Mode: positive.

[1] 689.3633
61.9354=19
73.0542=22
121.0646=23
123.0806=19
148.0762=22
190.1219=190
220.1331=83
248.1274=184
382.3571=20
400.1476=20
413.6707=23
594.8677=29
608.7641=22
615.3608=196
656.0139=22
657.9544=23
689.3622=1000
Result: Precursor loses C2H2O3 to 615.3608. Low-mass fragments fit 121.0646 C8H9O+. Retention 304 s.

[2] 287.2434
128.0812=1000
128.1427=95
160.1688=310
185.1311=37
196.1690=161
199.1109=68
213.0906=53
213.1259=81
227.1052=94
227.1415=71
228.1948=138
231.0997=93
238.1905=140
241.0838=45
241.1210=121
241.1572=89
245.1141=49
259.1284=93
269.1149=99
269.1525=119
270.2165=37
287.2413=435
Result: C14H31N4O2+; most likely C14H30N4O2 as [M+H]+. No structure assigned. Confidence 0.77. Retention 305 s.
Annotated peaks: 128.0812 C5H10N3O+; 128.1427 C8H18N+; 160.1688 C9H22NO+; 196.1690 C12H22NO+; 228.1948 C13H26NO2+; 238.1905 C13H24N3O+; 287.2413 precursor

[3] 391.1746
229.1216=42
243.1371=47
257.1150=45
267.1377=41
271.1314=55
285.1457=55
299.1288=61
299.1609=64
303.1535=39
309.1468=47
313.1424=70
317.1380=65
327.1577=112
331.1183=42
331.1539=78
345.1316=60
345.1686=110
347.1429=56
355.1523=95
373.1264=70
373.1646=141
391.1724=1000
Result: C21H27O7+; most likely C21H26O7 as [M+H]+. No structure assigned. Confidence 0.93. Retention 312 s.
Annotated peaks: 229.1216 C15H17O2+; 243.1371 C16H19O2+; 257.1150 C16H17O3+; 271.1314 C17H19O3+; 309.1468 C20H21O3+; 313.1424 C19H21O4+; 327.1577 C20H23O4+; 345.1316 C19H21O6+; 345.1686 C20H25O5+; 355.1523 C21H23O5+; 391.1724 precursor

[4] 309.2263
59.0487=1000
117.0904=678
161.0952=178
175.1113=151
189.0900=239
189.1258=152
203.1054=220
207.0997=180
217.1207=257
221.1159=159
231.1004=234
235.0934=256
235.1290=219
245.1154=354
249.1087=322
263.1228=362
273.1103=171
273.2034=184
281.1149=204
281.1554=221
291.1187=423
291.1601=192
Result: C15H33O6+; most likely C15H32O6 as [M+H]+. No structure assigned. Retention 302 s.

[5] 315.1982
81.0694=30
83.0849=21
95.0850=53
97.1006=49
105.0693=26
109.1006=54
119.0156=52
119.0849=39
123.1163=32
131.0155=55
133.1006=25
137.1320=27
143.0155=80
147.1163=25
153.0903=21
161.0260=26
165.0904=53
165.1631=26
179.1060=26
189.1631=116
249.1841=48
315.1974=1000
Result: Formula candidates: C17H31O3S+ (100% of fragment height). Assuming C17H31O3S+: fragments: 249.1841 C16H25O2+, 189.1631 C14H21+, 179.1060 C11H15O2+, 165.1631 C12H21+, 165.0904 C10H13O2+, 161.0260 C6H9O3S+, 153.0903 C9H13O2+, 147.1163 C11H15+, 143.0155 C6H7O2S+, 137.1320 C10H17+, 133.1006 C10H13+, 131.0155 C5H7O2S+, 123.1163 C9H15+, 119.0849 C9H11+, 119.0156 C4H7O2S+, 109.1006 C8H13+, 105.0693 C8H9+, 97.1006 C7H13+, 95.0850 C7H11+, 83.0849 C6H11+, 81.0694 C6H9+. Retention 306 s.

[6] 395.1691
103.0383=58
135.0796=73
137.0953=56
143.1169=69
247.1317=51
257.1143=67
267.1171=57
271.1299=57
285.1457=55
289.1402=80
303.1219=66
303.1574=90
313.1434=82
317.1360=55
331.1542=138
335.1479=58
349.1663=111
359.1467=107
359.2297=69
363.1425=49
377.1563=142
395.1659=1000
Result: C20H27O8+; most likely C20H26O8 as [M+H]+. No structure assigned. Confidence 0.84. Retention 310 s.
Annotated peaks: 103.0383 C4H7O3+; 135.0796 C9H11O+; 137.0953 C9H13O+; 247.1317 C15H19O3+; 303.1219 C17H19O5+; 303.1574 C18H23O4+; 317.1360 C18H21O5+; 335.1479 C18H23O6+; 359.1467 C20H23O6+; 363.1425 C19H23O7+; 377.1563 C20H25O7+; 395.1659 precursor

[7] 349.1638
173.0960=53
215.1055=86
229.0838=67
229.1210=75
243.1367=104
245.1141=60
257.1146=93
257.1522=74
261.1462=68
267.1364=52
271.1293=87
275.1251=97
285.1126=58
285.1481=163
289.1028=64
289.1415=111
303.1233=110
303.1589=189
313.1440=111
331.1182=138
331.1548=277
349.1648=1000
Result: Precursor loses C2H4O2 to 289.1415. Retention 299 s.

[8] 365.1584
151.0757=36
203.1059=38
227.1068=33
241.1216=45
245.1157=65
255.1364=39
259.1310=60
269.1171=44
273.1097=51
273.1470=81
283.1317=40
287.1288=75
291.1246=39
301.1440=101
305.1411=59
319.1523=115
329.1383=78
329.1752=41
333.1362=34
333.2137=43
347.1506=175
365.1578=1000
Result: Ion formula C19H25O7+; adduct and structure open. A better scan would help confirm this. Retention 305 s.

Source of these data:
Source given for the study: environmental samples
Instrument: LTQ Orbitrap Elite
Method: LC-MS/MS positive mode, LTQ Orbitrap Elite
Material: seawater or river water
Extract: PPL solid-phase extraction
Latitude and longitude as deposited: 32.58 N, 117.13 W
Site: Imperial Beach
Setting: surf zone
Dataset: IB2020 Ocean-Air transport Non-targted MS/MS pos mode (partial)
